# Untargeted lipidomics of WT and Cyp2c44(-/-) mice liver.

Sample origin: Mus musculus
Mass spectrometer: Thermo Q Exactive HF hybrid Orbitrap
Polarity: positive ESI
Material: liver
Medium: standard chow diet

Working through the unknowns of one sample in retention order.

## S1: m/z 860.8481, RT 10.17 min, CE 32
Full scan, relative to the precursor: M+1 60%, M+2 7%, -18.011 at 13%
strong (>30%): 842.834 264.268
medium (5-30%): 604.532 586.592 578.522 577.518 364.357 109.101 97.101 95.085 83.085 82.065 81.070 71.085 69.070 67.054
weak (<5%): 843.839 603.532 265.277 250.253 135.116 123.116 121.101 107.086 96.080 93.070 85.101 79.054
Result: Ion C56H110NO4+, likely [M+H]+ of C56H109NO4; structure open.
Annotated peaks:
- m/z 67.054 C5H7+
- m/z 69.070 C5H9+
- m/z 71.085 C5H11+
- m/z 79.054 C6H7+
- m/z 81.070 C6H9+
- m/z 82.065 C5H8N+
- m/z 83.085 C6H11+
- m/z 93.070 C7H9+
- m/z 95.085 C7H11+
- m/z 97.101 C7H13+
- m/z 109.101 C8H13+
- m/z 264.268 C18H34N+
- m/z 364.357 C24H46NO+
- m/z 577.518 C37H69O4+
- m/z 586.592 C40H76NO+
- m/z 842.834 C56H108NO3+
Candidates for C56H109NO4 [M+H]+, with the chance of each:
- CCCCCCCCCCCCCC=CC(O)C(COC(=O)CCCCCCCCCCCCCCC)NC(=O)CCCCCCCCCCCCCCCCCCCCC (in silico): 0.22
- something else: 0.78

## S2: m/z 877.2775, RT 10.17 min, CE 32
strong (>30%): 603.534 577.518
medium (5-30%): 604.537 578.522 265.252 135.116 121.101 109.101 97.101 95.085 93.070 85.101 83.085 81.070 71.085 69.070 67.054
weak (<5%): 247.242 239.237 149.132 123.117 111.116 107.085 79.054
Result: Fragments with one fitting formula: 135.116 C10H15+, 109.101 C8H13+, 97.101 C7H13+, 95.085 C7H11+, 93.070 C7H9+, 85.101 C6H13+, 83.085 C6H11+, 81.070 C6H9+, 71.085 C5H11+, 69.070 C5H9+, 67.054 C5H7+. No formula scored well. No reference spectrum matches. The spectrum may be mixed.

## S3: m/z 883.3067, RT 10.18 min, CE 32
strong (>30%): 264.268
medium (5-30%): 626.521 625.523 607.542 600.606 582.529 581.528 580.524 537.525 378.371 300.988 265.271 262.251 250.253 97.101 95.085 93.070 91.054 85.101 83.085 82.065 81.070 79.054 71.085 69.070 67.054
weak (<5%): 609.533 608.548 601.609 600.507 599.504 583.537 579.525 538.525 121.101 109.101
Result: Fragments with one fitting formula: 97.101 C7H13+, 95.085 C7H11+, 93.070 C7H9+, 91.054 C7H7+, 85.101 C6H13+, 83.085 C6H11+, 82.065 C5H8N+, 81.070 C6H9+, 79.054 C6H7+, 71.085 C5H11+, 69.070 C5H9+, 67.054 C5H7+. No formula scored well. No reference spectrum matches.
